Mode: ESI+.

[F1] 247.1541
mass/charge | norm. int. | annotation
107.0856 | 8 | C8H11+
108.0890 | 15 | 
113.0598 | 100 | C6H9O2+
123.1169 | 10 | C9H15+
124.0871 | 8 | 
124.1203 | 25 | 
131.0704 | 11 | C6H11O3+
152.1153 | 4 | 
170.1259 | 3 | 
Result: C12H23O5+; most likely C12H22O5 as [M+H]+. No structure assigned. tR 6.1 min.

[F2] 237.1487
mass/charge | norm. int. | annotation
93.0700 | 33 | C7H9+
95.0492 | 66 | C6H7O+
99.0441 | 32 | C5H7O2+
105.0699 | 34 | C8H9+
107.0855 | 45 | C8H11+
109.0649 | 39 | C7H9O+
119.0856 | 41 | C9H11+
121.1012 | 33 | 
123.0805 | 41 | C8H11O+
133.1012 | 69 | C10H13+
135.0805 | 27 | C9H11O+
135.1167 | 29 | C10H15+
137.0962 | 28 | C9H13O+
139.0754 | 100 | C8H11O2+ (C6H10O lost)
147.1168 | 33 | C11H15+ (C3H6O3 lost)
149.0963 | 30 | C10H13O+ (C4H8O2 lost)
159.1170 | 51 | C12H15+ (C2H6O3 lost)
161.0962 | 39 | C11H13O+ (C3H8O2 lost)
165.1275 | 29 | C11H17O+ (C3H4O2 lost)
175.1119 | 31 | C12H15O+ (C2H6O2 lost)
175.1482 | 31 | C13H19+ (CH2O3 lost)
177.0911 | 30 | C11H13O2+ (C3H8O lost)
177.1275 | 57 | C12H17O+ (C2H4O2 lost)
179.1069 | 34 | C11H15O2+ (C3H6O lost)
193.1224 | 38 | C12H17O2+ (C2H4O lost)
219.1383 | 85 | C14H19O2+ (H2O lost)
219.1740 | 70 | 
237.1487 | 79 | C14H21O3+ (precursor)
Result: C14H21O3+; most likely C14H20O3 as [M+H]+. No structure assigned. tR 6.2 min.

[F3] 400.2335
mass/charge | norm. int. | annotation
95.0492 | 25 | C6H7O+
99.0441 | 48 | C5H7O2+
107.0856 | 22 | C8H11+
109.0648 | 28 | C7H9O+
115.0754 | 38 | C6H11O2+
123.0805 | 21 | C8H11O+
127.0756 | 22 | C7H11O2+
135.0805 | 22 | C9H11O+
165.0911 | 53 | C10H13O2+
183.1017 | 99 | C10H15O3+
205.1228 | 26 | C13H17O2+
257.1549 | 20 | 
275.1648 | 24 | C17H23O3+
283.1699 | 23 | C19H23O2+
293.1764 | 27 | 
301.1447 | 24 | 
301.1812 | 49 | 
311.2121 | 77 | 
319.1547 | 36 | C18H23O5+ (C2H11NO2 lost)
319.1917 | 38 | 
329.1744 | 53 | C20H25O4+ (H9NO3 lost)
337.1657 | 28 | C18H25O6+ (C2H9NO lost)
339.1783 | 26 | 
347.1489 | 33 | 
347.1868 | 98 | 
365.1591 | 58 | 
365.1978 | 100 | 
383.2135 | 22 | 
Result: C20H34NO7+; most likely C20H30O7 as [M+NH4]+. No structure assigned. tR 6.2 min.

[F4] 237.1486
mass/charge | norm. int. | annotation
81.0700 | 25 | C6H9+
93.0699 | 53 | C7H9+
95.0492 | 26 | C6H7O+
95.0856 | 32 | C7H11+
99.0441 | 31 | C5H7O2+
107.0855 | 34 | C8H11+
109.0649 | 76 | C7H9O+
119.0857 | 34 | C9H11+
121.0649 | 29 | C8H9O+
121.1012 | 29 | 
123.0805 | 40 | C8H11O+
133.1012 | 40 | C10H13+
135.0806 | 23 | C9H11O+
137.0963 | 28 | C9H13O+
139.0754 | 32 | C8H11O2+ (C6H10O lost)
149.0541 | 42 | 
159.1169 | 50 | C12H15+ (C2H6O3 lost)
161.0962 | 40 | C11H13O+ (C3H8O2 lost)
163.0574 | 68 | 
163.0749 | 29 | C10H11O2+ (C4H10O lost)
173.1326 | 27 | C13H17+ (CH2O2 + H2O lost)
177.1273 | 65 | C12H17O+ (C2H4O2 lost)
179.1067 | 36 | C11H15O2+ (C3H6O lost)
191.0885 | 25 | 
191.1429 | 23 | C13H19O+ (CH2O2 lost)
201.1275 | 34 | C14H17O+ (2 H2O lost)
219.1381 | 100 | C14H19O2+ (H2O lost)
237.1481 | 81 | C14H21O3+ (precursor)
Result: C14H21O3+; most likely C14H20O3 as [M+H]+. No structure assigned. tR 6.4 min.
Candidates for C14H20O3 [M+H]+, with the chance of each: CC(=O)C=C(C)C12OOC(C=C1C)CC2(C)C (39%); CC(=O)C=C(C)C12OC1(C)C1OC1CC2(C)C (9%); 6-[3-[(E)-5-oxohex-3-enyl]oxiran-2-yl]hex-3-en-2-one, CC(=O)C=CCCC1OC1CCC=CC(C)=O (7%); other (45%)

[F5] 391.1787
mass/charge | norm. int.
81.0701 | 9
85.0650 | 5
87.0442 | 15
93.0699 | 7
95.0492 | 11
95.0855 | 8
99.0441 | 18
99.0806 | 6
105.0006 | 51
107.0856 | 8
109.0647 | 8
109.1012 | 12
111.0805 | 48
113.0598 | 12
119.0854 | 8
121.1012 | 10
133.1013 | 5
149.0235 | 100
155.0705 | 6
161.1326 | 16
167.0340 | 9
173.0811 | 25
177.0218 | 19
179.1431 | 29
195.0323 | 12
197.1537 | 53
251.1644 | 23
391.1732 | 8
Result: Fragments with one fitting formula: 173.0811 C8H13O4+, 161.1326 C12H17+, 155.0705 C8H11O3+, 119.0854 C9H11+, 113.0598 C6H9O2+, 111.0805 C7H11O+, 109.1012 C8H13+, 109.0647 C7H9O+, 107.0856 C8H11+, 99.0806 C6H11O+, 99.0441 C5H7O2+, 95.0855 C7H11+, 95.0492 C6H7O+, 93.0699 C7H9+, 87.0442 C4H7O2+, 85.0650 C5H9O+, 81.0701 C6H9+. Formula candidates: C18H31O7S+ (100% of fragment height). tR 6.6 min.

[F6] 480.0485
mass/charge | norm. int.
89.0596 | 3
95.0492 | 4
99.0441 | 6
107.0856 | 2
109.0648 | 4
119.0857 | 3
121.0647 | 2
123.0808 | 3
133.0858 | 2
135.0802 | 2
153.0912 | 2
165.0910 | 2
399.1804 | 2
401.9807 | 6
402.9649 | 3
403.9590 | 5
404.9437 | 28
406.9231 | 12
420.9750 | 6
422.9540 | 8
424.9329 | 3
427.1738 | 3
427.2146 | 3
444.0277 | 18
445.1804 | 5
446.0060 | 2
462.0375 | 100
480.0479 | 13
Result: Precursor loses H2O to 462.0375, 2 H2O to 444.0277. Fragments with one fitting formula: 99.0441 C5H7O2+. Formula candidates: C23H15NO9P+ (59% of fragment height). tR 6.6 min.

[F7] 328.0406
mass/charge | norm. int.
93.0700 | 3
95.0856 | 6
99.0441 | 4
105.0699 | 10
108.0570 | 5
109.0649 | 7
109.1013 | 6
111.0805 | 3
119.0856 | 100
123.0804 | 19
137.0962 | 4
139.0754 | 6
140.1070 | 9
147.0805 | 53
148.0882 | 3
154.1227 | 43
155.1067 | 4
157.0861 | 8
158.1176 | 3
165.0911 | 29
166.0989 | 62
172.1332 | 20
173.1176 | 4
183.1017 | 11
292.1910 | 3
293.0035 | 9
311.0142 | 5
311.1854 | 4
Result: Fragments with one fitting formula: 123.0804 C8H11O+, 119.0856 C9H11+, 109.1013 C8H13+, 109.0649 C7H9O+, 105.0699 C8H9+, 95.0856 C7H11+. Formula candidates: C14H15ClNO4S+ (84% of fragment height). tR 6.8 min.

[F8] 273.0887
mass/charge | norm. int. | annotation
81.0701 | 3 | 
95.0492 | 4 | C6H7O+
98.9842 | 5 | H4O4P+
99.0805 | 21 | C6H11O+
107.0492 | 3 | 
115.0542 | 4 | 
117.0699 | 9 | C9H9+
153.0910 | 2 | 
175.0155 | 100 | C6H8O4P+ (C6H10O lost)
187.0155 | 49 | C7H8O4P+ (C5H10O lost)
197.0362 | 3 | 
205.0261 | 5 | C7H10O5P+ (C5H8 lost)
215.0468 | 91 | C9H12O4P+ (C3H6O lost)
273.0888 | 5 | C12H18O5P+ (precursor)
Result: Ion formula probably C12H18O5P+. tR 6.9 min.

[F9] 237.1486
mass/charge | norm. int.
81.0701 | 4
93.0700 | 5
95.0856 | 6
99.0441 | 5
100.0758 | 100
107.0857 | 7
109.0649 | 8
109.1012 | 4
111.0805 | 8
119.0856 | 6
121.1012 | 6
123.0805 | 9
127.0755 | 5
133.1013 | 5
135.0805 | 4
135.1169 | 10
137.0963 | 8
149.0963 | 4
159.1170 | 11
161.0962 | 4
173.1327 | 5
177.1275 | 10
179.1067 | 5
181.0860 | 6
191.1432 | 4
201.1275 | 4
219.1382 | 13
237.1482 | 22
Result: C14H21O3+; most likely C14H20O3 as [M+H]+. No structure assigned. Much of the strong signal is not assigned to this ion. tR 6.9 min.

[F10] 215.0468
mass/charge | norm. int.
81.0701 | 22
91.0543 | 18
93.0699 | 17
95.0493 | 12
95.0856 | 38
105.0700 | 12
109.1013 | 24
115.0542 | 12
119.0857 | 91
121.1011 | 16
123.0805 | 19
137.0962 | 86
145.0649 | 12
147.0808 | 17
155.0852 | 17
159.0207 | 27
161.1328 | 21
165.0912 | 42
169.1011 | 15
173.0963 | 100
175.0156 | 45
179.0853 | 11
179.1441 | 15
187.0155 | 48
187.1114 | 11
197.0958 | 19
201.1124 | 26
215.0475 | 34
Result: Ion formula probably C9H12O4P+. This scan alone may not settle the call. tR 7.0 min.

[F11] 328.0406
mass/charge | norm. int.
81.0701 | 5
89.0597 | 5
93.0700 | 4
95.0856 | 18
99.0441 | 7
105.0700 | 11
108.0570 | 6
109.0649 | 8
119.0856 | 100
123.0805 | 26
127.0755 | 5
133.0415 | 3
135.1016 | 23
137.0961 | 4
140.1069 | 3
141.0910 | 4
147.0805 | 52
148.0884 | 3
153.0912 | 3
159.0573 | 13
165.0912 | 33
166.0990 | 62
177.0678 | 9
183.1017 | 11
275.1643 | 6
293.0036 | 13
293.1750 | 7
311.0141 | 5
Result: Precursor loses H2O + NH3 to 293.0036. Fragments with one fitting formula: 123.0805 C8H11O+, 119.0856 C9H11+, 109.0649 C7H9O+, 105.0700 C8H9+, 99.0441 C5H7O2+, 95.0856 C7H11+, 81.0701 C6H9+. Formula candidates: C14H15ClNO4S+ (94% of fragment height). tR 7.0 min.

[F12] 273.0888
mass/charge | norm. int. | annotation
91.0542 | 2 | 
95.0492 | 4 | C6H7O+
95.0856 | 3 | 
98.9842 | 7 | H4O4P+
99.0441 | 2 | 
99.0805 | 3 | 
107.0492 | 5 | C7H7O+
109.0648 | 2 | 
115.0543 | 8 | C9H7+
117.0699 | 14 | C9H9+
135.0806 | 3 | 
175.0156 | 68 | C6H8O4P+ (C6H10O lost)
185.1174 | 3 | 
187.0156 | 73 | C7H8O4P+ (C5H10O lost)
197.0361 | 4 | C9H10O3P+ (C3H8O2 lost)
205.0262 | 9 | C7H10O5P+ (C5H8 lost)
215.0469 | 100 | C9H12O4P+ (C3H6O lost)
273.0887 | 8 | C12H18O5P+ (precursor)
Result: Ion formula probably C12H18O5P+. tR 7.0 min.

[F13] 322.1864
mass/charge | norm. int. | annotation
85.0651 | 18 | C5H9O+
95.0493 | 33 | C6H7O+
95.0855 | 20 | C7H11+
97.0648 | 25 | C6H9O+
99.0441 | 42 | C5H7O2+
101.0599 | 32 | C5H9O2+
105.0700 | 19 | C8H9+
107.0858 | 27 | C8H11+
109.0650 | 27 | C7H9O+
109.1011 | 17 | C8H13+
111.0806 | 44 | C7H11O+
113.0596 | 24 | C6H9O2+
115.0754 | 34 | C6H11O2+
134.0966 | 21 | 
135.0804 | 21 | C9H11O+
139.0755 | 45 | C8H11O2+
149.0960 | 17 | C10H13O+
153.0909 | 24 | C9H13O2+
157.0497 | 100 | C7H9O4+
157.0866 | 31 | C8H13O3+
171.1019 | 52 | C9H15O3+
203.0919 | 24 | C9H15O5+
261.9738 | 17 | 
287.1313 | 25 | 
287.1619 | 18 | 
289.9674 | 26 | 
305.1400 | 19 | 
305.1768 | 22 | 
Result: Ion formula C14H28NO7+; adduct and structure open. This scan alone may not settle the call. tR 7.0 min.

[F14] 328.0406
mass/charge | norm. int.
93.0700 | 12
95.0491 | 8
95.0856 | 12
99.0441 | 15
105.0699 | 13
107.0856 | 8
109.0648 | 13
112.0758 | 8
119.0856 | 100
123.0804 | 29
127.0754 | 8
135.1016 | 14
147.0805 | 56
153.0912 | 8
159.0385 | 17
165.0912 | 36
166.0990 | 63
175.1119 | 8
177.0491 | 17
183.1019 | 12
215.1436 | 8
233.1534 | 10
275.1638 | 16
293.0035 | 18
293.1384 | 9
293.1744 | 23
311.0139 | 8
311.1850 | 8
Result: Precursor loses H2O + NH3 to 293.0035. Fragments with one fitting formula: 127.0754 C7H11O2+, 123.0804 C8H11O+, 119.0856 C9H11+, 112.0758 C6H10NO+, 109.0648 C7H9O+, 107.0856 C8H11+, 105.0699 C8H9+, 99.0441 C5H7O2+, 95.0856 C7H11+, 95.0491 C6H7O+, 93.0700 C7H9+. Formula candidates: C14H15ClNO4S+ (75% of fragment height). tR 7.1 min.

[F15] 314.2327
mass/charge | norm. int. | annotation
81.0701 | 36 | C6H9+
83.0493 | 25 | C5H7O+
95.0492 | 31 | C6H7O+
95.0858 | 35 | C7H11+
99.0441 | 44 | C5H7O2+
107.0856 | 38 | C8H11+
109.0649 | 37 | C7H9O+
112.0759 | 55 | 
119.0856 | 25 | C9H11+
123.0804 | 30 | C8H11O+
130.0864 | 42 | 
133.1012 | 25 | C10H13+
135.0808 | 26 | C9H11O+
135.1017 | 30 | C6H15O3+
137.0962 | 24 | C9H13O+
145.1011 | 24 | C11H13+
153.0913 | 34 | C9H13O2+
159.1169 | 25 | C12H15+
163.0523 | 27 | 
179.1066 | 44 | 
181.0861 | 47 | 
195.1016 | 36 | 
233.1540 | 44 | C15H21O2+ (C2H11NO2 lost)
251.1645 | 71 | C15H23O3+ (C2H9NO lost)
261.1496 | 58 | 
279.1601 | 100 | 
297.1348 | 33 | 
297.1707 | 49 | 
Result: Ion formula probably C17H32NO4+. tR 7.1 min.

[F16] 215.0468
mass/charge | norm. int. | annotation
79.0544 | 18 | C6H7+
81.0700 | 21 | C6H9+
83.0857 | 36 | C6H11+
91.0543 | 9 | C7H7+
93.0699 | 12 | C7H9+
95.0492 | 9 | C6H7O+
95.0856 | 18 | C7H11+
97.1013 | 100 | 
99.0441 | 10 | 
107.0856 | 34 | C8H11+
109.1012 | 16 | 
115.0541 | 8 | C9H7+ (H5O4P lost)
117.0698 | 14 | C9H9+ (H3PO4 lost)
119.0856 | 13 | C9H11+ (HO4P lost)
125.0962 | 83 | 
135.0804 | 13 | C9H11O+ (HPO3 lost)
137.0961 | 8 | 
155.0853 | 7 | 
157.1015 | 8 | 
161.1328 | 7 | 
169.1010 | 11 | 
173.0961 | 13 | 
175.0156 | 49 | C6H8O4P+ (C3H4 lost)
187.0155 | 48 | C7H8O4P+ (C2H4 lost)
189.1120 | 11 | 
197.0596 | 12 | 
197.0963 | 9 | 
215.0466 | 34 | C9H12O4P+ (precursor)
Result: C9H12O4P+; most likely C9H11O4P as [M+H]+. No structure assigned. This scan alone may not settle the call. tR 7.1 min.

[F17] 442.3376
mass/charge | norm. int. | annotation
99.0441 | 3 | 
99.0805 | 4 | C6H11O+
101.0962 | 3 | 
115.0754 | 9 | C6H11O2+
117.0910 | 100 | C6H13O2+
175.1330 | 43 | C9H19O3+
233.1749 | 14 | C12H25O4+
251.1855 | 6 | C12H27O5+
291.2168 | 2 | 
309.2274 | 2 | 
425.3111 | 14 | C21H45O8+ (NH3 lost)
Result: Likely PPG (7), CC(O)COC(C)COC(C)COC(C)COC(C)COC(C)COC(C)CO (C21H44O8, [M+NH4]+). Likely class: Organooxygen compounds. tR 7.1 min.
Candidates for C21H44O8 [M+NH4]+, with the chance of each: PPG (7), CC(O)COC(C)COC(C)COC(C)COC(C)COC(C)COC(C)CO (76%); CC(O)COCC(C)OCC(C)OCC(C)OCC(C)OCC(C)OCC(C)O (4%); other (20%)

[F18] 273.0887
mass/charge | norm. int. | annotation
81.0701 | 4 | 
95.0492 | 4 | C6H7O+
98.9842 | 5 | H4O4P+
99.0441 | 6 | C5H7O2+
99.0805 | 22 | C6H11O+
107.0492 | 3 | 
109.1012 | 3 | 
111.0441 | 4 | C6H7O2+
112.0474 | 3 | 
115.0542 | 4 | C9H7+
117.0699 | 10 | C9H9+
121.1012 | 2 | 
135.0805 | 3 | 
135.1169 | 2 | 
175.0155 | 98 | C6H8O4P+ (C6H10O lost)
187.0155 | 50 | C7H8O4P+ (C5H10O lost)
197.0362 | 3 | 
197.1173 | 7 | 
205.0262 | 5 | C7H10O5P+ (C5H8 lost)
215.0468 | 100 | C9H12O4P+ (C3H6O lost)
220.1414 | 2 | 
238.1520 | 2 | 
273.0881 | 7 | C12H18O5P+ (precursor)
Result: Ion formula probably C12H18O5P+. tR 7.1 min.

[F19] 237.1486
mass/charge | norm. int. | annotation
81.0700 | 23 | C6H9+
83.0493 | 20 | C5H7O+
93.0699 | 21 | C7H9+
95.0492 | 17 | C6H7O+
95.0856 | 18 | C7H11+
99.0440 | 25 | C5H7O2+
107.0856 | 26 | C8H11+
109.0649 | 21 | C7H9O+
109.1012 | 18 | C8H13+
111.0441 | 100 | C6H7O2+
119.0856 | 28 | C9H11+
121.1012 | 38 | 
123.0805 | 24 | C8H11O+
133.1012 | 23 | C10H13+
135.0805 | 19 | C9H11O+
135.1168 | 18 | C10H15+
159.1170 | 41 | C12H15+ (C2H6O3 lost)
161.0962 | 19 | C11H13O+ (C3H8O2 lost)
163.0753 | 18 | C10H11O2+ (C4H10O lost)
165.1274 | 20 | C11H17O+ (C3H4O2 lost)
173.1327 | 17 | C13H17+ (CH2O2 + H2O lost)
177.0911 | 21 | C11H13O2+ (C3H8O lost)
177.1275 | 27 | C12H17O+ (C2H4O2 lost)
179.1067 | 31 | C11H15O2+ (C3H6O lost)
201.1273 | 17 | C14H17O+ (2 H2O lost)
219.1387 | 53 | C14H19O2+ (H2O lost)
219.1743 | 73 | 
237.1479 | 48 | C14H21O3+ (precursor)
Result: C14H21O3+; most likely C14H20O3 as [M+H]+. No structure assigned. tR 7.2 min.

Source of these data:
Source given for the study: environmental samples
Mass spectrometer: Q Exactive
Preparation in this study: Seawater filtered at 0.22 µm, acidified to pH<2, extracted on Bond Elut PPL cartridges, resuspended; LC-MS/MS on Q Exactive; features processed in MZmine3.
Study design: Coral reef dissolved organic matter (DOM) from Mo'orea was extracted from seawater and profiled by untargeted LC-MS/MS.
Setting: coral reef, Mo'orea
Method: Q Exactive LC-MS/MS, PPL extract
Material: seawater DOM (PPL extract)
Project: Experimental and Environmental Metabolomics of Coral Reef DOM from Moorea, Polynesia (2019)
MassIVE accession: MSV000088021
